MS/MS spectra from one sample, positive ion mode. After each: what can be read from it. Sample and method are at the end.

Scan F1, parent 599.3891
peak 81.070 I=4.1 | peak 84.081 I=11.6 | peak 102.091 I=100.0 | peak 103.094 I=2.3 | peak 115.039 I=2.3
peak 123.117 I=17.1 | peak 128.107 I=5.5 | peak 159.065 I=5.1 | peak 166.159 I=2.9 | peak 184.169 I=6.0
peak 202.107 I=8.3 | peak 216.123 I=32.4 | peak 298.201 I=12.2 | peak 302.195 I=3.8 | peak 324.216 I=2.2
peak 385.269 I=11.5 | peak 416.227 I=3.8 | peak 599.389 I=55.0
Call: Ranked ion formulas (unconfirmed): C31H55N2O9+ (score 0.56, explains 95%). Assuming C31H55N2O9+: fragments: 385.269 C20H37N2O5+, 298.201 C16H28NO4+, 216.123 C10H18NO4+, 202.107 C9H16NO4+, 184.169 C11H22NO+, 159.065 C7H11O4+, 128.107 C7H14NO+, 123.117 C9H15+, 102.091 C5H12NO+, 84.081 C5H10N+, 81.070 C6H9+. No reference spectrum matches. Retention 2.9 min.

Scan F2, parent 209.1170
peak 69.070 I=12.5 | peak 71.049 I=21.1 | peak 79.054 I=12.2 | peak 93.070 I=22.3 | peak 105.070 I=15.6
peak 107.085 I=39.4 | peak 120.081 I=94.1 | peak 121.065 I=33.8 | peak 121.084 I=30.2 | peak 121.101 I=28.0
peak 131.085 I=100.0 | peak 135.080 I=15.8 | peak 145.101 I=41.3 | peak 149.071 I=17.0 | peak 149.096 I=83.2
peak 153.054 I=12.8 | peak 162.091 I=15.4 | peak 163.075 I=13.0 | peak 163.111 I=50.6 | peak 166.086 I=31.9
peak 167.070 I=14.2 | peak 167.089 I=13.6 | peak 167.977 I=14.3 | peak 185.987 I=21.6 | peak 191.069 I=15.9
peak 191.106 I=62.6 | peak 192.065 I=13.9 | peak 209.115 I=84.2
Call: Precursor loses H2O to 191.106, CH2O2 to 163.111, C2H4O2 to 149.096, CH2O2 + H2O to 145.101. Small ions: 163.111 C11H15O+, 153.054 C8H9O3+, 149.096 C10H13O+, 145.101 C11H13+, 135.080 C9H11O+, 131.085 C10H11+, 121.101 C9H13+, 121.065 C8H9O+, 107.085 C8H11+, 105.070 C8H9+, 93.070 C7H9+, 79.054 C6H7+, 71.049 C4H7O+, 69.070 C5H9+. Formula: undetermined. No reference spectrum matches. Retention 3.0 min.

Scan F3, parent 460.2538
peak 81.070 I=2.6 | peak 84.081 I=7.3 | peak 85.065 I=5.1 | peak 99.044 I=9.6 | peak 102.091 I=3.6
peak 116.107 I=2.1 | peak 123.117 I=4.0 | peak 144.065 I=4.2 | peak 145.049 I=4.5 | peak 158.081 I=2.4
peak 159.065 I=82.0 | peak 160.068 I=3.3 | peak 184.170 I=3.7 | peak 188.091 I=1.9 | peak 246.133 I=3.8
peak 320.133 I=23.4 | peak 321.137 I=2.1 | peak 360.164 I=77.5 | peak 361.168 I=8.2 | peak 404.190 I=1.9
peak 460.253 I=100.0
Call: C22H38NO9+; most likely C22H37NO9 as [M+H]+. No structure assigned. Estimated probability 0.80. Retention 3.1 min.
Chance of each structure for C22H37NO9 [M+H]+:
  COC(=O)CCC(=O)OCCOC(=O)CCC(=O)OCCN1C(C)(C)CC(O)CC1(C)C (in silico): 0.18
  other: 0.82
Assigned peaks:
  m/z 460.253 C22H38NO9+ precursor
  m/z 360.164 C16H26NO8+
  m/z 320.133 C13H22NO8+
  m/z 246.133 C11H20NO5+
  m/z 184.170 C11H22NO+
  m/z 159.065 C7H11O4+
  m/z 145.049 C6H9O4+
  m/z 144.065 C6H10NO3+
  m/z 123.117 C9H15+
  m/z 102.091 C5H12NO+
  m/z 99.044 C5H7O2+
  m/z 85.065 C5H9O+
  m/z 84.081 C5H10N+

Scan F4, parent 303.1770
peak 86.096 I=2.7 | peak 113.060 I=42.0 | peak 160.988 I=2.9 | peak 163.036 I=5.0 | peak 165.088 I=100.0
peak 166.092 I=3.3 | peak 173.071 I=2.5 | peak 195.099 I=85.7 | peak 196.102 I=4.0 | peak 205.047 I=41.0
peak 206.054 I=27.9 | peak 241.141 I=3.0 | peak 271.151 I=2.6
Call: Ion formula probably C11H23N6O4+. Retention 3.1 min.

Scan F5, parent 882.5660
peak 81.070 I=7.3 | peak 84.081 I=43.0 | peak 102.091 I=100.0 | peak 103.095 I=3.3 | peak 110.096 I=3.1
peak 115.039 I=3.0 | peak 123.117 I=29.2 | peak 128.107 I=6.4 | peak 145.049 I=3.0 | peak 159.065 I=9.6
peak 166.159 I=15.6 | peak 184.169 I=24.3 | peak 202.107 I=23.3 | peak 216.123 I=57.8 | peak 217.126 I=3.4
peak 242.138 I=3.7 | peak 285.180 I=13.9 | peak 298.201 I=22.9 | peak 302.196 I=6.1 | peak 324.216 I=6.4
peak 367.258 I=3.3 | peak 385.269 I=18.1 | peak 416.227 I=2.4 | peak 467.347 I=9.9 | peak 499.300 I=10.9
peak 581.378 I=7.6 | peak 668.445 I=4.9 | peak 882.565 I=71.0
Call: Small ions: 166.159 C11H20N+, 159.065 C7H11O4+, 128.107 C7H14NO+, 123.117 C9H15+, 102.091 C5H12NO+, 84.081 C5H10N+, 81.070 C6H9+. Formula: undetermined. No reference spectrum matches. Retention 3.2 min.

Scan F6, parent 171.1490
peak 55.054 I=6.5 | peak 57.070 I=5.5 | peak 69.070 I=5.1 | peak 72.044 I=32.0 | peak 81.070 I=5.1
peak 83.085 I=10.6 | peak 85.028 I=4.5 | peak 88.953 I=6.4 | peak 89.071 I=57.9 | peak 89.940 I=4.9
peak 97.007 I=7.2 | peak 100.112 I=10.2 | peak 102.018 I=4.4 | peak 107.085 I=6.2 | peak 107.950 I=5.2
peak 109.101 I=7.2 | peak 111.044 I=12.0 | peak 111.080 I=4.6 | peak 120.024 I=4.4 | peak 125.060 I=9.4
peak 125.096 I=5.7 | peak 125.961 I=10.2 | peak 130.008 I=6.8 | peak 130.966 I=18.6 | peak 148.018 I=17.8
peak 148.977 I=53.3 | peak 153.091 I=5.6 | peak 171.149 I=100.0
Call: [M+H]+ of C9H18N2O; best candidate, uncertain: 3-Cyclohexyl-1,1-dimethylurea, CN(C)C(=O)NC1CCCCC1. Retention 3.2 min.

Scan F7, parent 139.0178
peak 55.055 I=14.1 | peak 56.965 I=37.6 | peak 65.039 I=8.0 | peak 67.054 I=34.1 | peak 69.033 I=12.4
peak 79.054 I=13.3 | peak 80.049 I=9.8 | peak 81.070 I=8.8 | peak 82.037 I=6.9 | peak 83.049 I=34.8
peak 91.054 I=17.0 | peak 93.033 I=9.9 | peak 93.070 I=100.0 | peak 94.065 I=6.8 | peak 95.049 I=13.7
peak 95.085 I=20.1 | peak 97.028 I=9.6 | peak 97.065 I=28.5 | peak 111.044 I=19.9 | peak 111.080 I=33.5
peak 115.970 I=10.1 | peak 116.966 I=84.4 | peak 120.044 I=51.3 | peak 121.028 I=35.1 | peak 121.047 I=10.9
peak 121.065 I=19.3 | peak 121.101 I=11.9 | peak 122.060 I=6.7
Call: Small ions: 65.039 C5H5+, 55.055 C4H7+. Formula: undetermined. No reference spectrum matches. Retention 3.2 min.

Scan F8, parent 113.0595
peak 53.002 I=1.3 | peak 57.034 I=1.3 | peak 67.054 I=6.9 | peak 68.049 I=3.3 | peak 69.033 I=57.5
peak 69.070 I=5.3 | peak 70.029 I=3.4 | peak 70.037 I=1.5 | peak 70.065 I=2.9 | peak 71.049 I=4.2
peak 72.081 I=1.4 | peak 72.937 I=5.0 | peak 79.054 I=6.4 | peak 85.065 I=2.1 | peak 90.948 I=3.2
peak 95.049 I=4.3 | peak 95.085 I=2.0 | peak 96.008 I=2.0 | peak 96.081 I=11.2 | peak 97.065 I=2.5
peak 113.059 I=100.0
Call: [M+H-H2O]+ of C6H10O3; best candidate, uncertain: (Hydroxyethyl)methacrylate, C=C(C)C(=O)OCCO. Estimated probability 0.66. Retention 3.3 min.
Chance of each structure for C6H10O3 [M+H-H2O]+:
  (Hydroxyethyl)methacrylate, C=C(C)C(=O)OCCO: 0.66
  other: 0.34
Assigned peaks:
  m/z 113.059 C6H9O2+ precursor
  m/z 95.049 C6H7O+
  m/z 71.049 C4H7O+
  m/z 69.070 C5H9+
  m/z 69.033 C4H5O+
  m/z 67.054 C5H7+

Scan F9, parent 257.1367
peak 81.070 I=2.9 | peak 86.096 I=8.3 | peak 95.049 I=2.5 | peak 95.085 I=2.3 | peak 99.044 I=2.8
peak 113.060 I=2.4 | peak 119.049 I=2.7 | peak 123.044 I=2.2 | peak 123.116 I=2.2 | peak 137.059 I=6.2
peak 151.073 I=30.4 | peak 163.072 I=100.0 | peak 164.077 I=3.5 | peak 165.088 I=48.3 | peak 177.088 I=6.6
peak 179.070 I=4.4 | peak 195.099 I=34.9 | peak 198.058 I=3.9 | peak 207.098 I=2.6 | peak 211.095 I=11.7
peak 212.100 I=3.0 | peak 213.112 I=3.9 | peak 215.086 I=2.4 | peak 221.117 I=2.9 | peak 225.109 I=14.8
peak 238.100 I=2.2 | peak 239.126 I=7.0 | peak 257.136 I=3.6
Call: Precursor loses C2H6O to 211.095. Small ions: 86.096 C5H12N+. Formula: undetermined. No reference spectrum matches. Retention 3.3 min.

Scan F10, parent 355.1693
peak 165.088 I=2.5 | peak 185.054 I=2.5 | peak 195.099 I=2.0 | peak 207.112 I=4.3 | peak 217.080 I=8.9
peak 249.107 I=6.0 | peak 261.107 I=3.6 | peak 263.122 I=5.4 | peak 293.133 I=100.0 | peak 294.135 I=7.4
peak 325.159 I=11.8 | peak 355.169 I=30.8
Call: Ion formula probably C12H24N6NaO5+. Estimated probability 0.67. Retention 3.3 min.
Chance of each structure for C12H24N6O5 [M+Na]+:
  COCN(COC)c1nc(NCO)nc(N(COC)COC)n1: 0.20
  COCNc1nc(N(CO)COC)nc(N(COC)COC)n1: 0.15
  other: 0.65
Assigned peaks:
  m/z 355.169 C12H24N6NaO5+ precursor
  m/z 325.159 C11H22N6NaO4+
  m/z 293.133 C10H18N6NaO3+
  m/z 263.122 C9H16N6NaO2+
  m/z 249.107 C8H14N6NaO2+

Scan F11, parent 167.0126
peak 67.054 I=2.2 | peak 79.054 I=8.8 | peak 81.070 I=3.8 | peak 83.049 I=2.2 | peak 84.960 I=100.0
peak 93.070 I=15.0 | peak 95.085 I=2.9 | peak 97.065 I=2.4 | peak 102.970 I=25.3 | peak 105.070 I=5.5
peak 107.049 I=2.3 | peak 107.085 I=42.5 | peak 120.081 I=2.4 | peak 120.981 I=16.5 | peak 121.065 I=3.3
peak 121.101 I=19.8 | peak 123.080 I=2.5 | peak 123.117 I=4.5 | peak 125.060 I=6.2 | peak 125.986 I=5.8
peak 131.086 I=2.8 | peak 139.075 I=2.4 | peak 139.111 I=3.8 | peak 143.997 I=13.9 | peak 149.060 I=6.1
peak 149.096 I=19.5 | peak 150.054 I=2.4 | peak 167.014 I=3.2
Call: Likely inorganic or metal-containing ion. This scan alone may not settle the call. Estimated probability 0.78. Retention 3.4 min.

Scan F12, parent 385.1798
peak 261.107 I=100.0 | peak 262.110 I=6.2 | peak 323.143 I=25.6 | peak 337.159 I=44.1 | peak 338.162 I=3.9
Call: Ion formula probably C13H26N6NaO6+. Estimated probability 0.67. Retention 3.4 min.
Chance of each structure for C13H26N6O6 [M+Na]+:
  COCN(COC)c1nc(N(CO)CO)nc(N(COC)COC)n1: 0.32
  COCN(CO)c1nc(N(CO)COC)nc(N(COC)COC)n1: 0.12
  other: 0.56
Assigned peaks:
  m/z 337.159 C12H22N6NaO4+
  m/z 323.143 C11H20N6NaO4+

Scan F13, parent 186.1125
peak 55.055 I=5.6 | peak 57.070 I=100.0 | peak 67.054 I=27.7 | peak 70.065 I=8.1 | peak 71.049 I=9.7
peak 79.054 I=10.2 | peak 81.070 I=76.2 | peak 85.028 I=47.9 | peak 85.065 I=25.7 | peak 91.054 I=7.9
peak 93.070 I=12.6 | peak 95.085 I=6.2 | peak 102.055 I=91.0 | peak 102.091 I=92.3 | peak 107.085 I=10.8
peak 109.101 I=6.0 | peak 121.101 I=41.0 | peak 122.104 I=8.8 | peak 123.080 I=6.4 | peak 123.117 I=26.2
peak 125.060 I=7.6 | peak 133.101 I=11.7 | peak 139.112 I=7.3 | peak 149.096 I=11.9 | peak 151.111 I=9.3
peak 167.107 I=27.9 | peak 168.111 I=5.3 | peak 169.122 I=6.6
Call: C9H16NO3+; most likely C9H15NO3 as [M+H]+. No structure assigned. Estimated probability 0.82. Retention 3.4 min.
Chance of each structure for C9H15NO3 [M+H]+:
  CC(=O)CC(=O)NC(=O)CC(C)C (in silico): 0.07
  2-methyl-N-(3-oxobutanoyl)butanamide, CCC(C)C(=O)NC(=O)CC(C)=O: 0.06
  N-(3-oxobutanoyl)pentanamide, CCCCC(=O)NC(=O)CC(C)=O: 0.04
  other: 0.83
Assigned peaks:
  m/z 125.060 C7H9O2+
  m/z 123.080 C8H11O+
  m/z 109.101 C8H13+
  m/z 107.085 C8H11+
  m/z 102.091 C5H12NO+
  m/z 102.055 C4H8NO2+
  m/z 95.085 C7H11+
  m/z 93.070 C7H9+
  m/z 91.054 C7H7+
  m/z 85.065 C5H9O+
  m/z 85.028 C4H5O2+
  m/z 81.070 C6H9+
  m/z 79.054 C6H7+
  m/z 71.049 C4H7O+
  m/z 70.065 C4H8N+
  m/z 67.054 C5H7+
  m/z 57.070 C4H9+
  m/z 55.055 C4H7+

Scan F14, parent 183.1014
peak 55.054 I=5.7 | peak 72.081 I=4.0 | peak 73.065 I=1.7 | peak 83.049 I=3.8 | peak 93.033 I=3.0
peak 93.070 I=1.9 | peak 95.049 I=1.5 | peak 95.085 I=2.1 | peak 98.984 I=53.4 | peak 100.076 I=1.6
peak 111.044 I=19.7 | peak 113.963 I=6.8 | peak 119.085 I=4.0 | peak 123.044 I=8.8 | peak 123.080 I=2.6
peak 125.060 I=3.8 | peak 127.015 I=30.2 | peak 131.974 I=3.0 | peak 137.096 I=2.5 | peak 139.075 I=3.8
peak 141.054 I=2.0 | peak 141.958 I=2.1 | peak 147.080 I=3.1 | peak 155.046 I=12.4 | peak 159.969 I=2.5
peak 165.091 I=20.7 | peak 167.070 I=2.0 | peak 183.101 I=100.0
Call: The ion is C10H15O3+. Retention 3.5 min.

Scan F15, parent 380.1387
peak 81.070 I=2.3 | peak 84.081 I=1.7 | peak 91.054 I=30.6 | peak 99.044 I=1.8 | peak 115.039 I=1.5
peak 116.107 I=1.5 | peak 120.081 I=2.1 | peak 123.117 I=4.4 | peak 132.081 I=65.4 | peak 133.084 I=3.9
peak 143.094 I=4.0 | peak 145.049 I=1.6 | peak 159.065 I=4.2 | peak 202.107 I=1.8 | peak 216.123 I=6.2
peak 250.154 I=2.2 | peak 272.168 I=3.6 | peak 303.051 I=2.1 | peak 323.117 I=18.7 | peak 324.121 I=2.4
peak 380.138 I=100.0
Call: [M+H]+ of C24H17N3O2; best candidate, uncertain: Benzomalvin B, CN1C(=O)c2ccccc2-n2c(nc3ccccc3c2=O)C1=Cc1ccccc1. Class: Pyrimidodiazepines. Estimated probability 0.69. Retention 3.5 min.
Chance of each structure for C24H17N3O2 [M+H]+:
  Benzomalvin B, CN1C(=O)c2ccccc2-n2c(nc3ccccc3c2=O)C1=Cc1ccccc1: 0.69
  other: 0.31
Assigned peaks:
  m/z 380.138 C24H18N3O2+ precursor
  m/z 323.117 C22H15N2O+
  m/z 132.081 C9H10N+
  m/z 91.054 C7H7+

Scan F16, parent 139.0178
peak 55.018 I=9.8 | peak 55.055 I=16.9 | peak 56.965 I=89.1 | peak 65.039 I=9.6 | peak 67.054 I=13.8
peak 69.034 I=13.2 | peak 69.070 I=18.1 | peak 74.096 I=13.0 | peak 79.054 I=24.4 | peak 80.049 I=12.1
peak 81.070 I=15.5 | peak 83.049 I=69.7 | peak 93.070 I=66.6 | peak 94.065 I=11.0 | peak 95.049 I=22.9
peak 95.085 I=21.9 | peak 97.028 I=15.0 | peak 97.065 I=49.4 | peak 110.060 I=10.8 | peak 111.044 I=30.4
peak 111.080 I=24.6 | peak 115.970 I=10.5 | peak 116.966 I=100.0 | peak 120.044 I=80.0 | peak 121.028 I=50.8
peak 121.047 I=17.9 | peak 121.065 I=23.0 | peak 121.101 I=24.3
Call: Small ions: 65.039 C5H5+, 55.055 C4H7+. Formula: undetermined. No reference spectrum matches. Retention 3.6 min.

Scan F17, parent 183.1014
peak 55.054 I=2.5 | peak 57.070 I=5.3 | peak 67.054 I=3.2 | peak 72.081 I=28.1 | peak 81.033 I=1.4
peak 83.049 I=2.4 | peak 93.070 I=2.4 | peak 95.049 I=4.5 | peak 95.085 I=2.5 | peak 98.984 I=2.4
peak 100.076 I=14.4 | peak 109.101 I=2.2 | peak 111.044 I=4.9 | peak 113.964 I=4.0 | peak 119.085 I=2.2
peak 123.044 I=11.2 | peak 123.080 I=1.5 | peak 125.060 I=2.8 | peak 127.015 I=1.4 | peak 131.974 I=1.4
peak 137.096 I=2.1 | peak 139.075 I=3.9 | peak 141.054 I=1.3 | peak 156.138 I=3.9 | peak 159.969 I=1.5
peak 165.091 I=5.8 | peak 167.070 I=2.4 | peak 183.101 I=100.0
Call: The ion is C10H15O3+. Retention 3.7 min.

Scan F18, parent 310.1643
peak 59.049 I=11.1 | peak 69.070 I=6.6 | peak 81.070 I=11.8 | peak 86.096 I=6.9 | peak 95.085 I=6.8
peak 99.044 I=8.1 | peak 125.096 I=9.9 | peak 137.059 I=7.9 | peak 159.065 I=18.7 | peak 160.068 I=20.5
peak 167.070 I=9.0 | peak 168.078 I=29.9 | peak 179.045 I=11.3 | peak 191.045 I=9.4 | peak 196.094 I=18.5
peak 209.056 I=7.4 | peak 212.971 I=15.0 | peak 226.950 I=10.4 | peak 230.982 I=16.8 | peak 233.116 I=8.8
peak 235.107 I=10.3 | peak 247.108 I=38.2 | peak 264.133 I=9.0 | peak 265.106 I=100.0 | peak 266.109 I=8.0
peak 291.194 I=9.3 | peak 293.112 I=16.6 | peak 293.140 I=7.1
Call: C16H24NO5+; most likely C16H20O5 as [M+NH4]+. No structure assigned. Estimated probability 0.79. Retention 3.7 min.
Assigned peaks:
  m/z 265.106 C14H17O5+
  m/z 233.116 C14H17O3+
  m/z 168.078 C9H12O3+•
  m/z 167.070 C9H11O3+
  m/z 159.065 C7H11O4+
  m/z 137.059 C8H9O2+
  m/z 125.096 C8H13O+
  m/z 99.044 C5H7O2+
  m/z 95.085 C7H11+
  m/z 81.070 C6H9+
  m/z 69.070 C5H9+
  m/z 59.049 C3H7O+

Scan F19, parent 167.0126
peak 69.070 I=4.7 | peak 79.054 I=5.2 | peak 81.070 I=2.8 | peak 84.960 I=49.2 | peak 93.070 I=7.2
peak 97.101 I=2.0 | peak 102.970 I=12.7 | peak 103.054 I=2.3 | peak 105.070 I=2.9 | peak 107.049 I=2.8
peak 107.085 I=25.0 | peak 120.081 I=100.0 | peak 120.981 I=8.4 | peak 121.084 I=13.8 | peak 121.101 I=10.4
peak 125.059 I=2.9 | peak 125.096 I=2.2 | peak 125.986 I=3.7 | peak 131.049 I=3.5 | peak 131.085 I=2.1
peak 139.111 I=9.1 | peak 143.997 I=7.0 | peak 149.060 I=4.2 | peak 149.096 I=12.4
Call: Likely inorganic or metal-containing ion. This scan alone may not settle the call. Estimated probability 0.78. Retention 3.8 min.

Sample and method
Source: Alternaria
Instrument: Q Exactive
Sample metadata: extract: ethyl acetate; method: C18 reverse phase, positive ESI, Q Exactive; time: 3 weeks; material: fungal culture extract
Project: Chemical and Genetic Fungal Diversity
Tags: LCMS, ALTERNARIA
